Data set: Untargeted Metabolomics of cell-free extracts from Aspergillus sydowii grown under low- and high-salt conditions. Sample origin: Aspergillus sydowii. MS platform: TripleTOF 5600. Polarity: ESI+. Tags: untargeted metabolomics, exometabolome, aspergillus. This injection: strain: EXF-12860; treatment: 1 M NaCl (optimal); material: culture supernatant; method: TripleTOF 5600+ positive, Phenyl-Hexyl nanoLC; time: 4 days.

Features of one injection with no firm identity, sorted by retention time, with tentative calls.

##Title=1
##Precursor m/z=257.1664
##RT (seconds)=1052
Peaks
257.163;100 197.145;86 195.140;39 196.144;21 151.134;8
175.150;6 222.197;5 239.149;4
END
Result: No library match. Formula candidates: C14H26O2P+ 0.25. Losses from the precursor: C2H4O2 to 197.145.

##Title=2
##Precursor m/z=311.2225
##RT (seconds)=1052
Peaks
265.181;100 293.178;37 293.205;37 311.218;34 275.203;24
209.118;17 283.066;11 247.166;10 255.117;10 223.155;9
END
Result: Ion formula probably C18H31O4+. Confidence 0.59.
Annotated peaks: 275.203 C18H27O2+ loss of 2 H2O | 265.181 C16H25O3+ loss of C2H6O | 209.118 C12H17O3+

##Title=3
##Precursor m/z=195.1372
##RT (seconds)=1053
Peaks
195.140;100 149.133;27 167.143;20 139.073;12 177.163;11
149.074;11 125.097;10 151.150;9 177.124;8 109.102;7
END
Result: Ion formula C12H19O2+; adduct and structure open.

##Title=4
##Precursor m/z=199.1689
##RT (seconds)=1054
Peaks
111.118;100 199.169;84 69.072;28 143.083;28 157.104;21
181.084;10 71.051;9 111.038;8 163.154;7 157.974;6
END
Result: Ion formula probably C12H23O2+. Another ion of the same compound would help confirm this. Confidence 0.90.
Annotated peaks: 199.169 precursor | 111.118 C8H15+ loss of C4H8O2 | 71.051 C4H7O+

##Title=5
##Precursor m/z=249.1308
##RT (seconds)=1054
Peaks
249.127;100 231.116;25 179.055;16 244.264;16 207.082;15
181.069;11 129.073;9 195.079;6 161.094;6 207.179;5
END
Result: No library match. No confident formula. Losses from the precursor: C5H8 to 181.069.

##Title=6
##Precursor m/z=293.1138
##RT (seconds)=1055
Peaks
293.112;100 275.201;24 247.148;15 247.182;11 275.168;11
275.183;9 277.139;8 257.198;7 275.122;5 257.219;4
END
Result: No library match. No confident formula.

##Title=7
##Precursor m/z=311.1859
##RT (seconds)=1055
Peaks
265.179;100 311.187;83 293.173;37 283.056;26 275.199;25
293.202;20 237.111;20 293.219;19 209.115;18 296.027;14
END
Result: Ion formula probably C17H27O5+. Confidence 0.59.
Annotated peaks: 311.187 precursor | 293.173 C17H25O4+ loss of H2O | 265.179 C16H25O3+ loss of CH2O2 | 237.111 C13H17O4+ loss of C4H10O

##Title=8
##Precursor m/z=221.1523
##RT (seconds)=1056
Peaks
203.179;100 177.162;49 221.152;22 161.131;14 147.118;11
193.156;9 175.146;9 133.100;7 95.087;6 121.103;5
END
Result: Ion formula probably C14H21O2+. This scan alone may not settle the call.
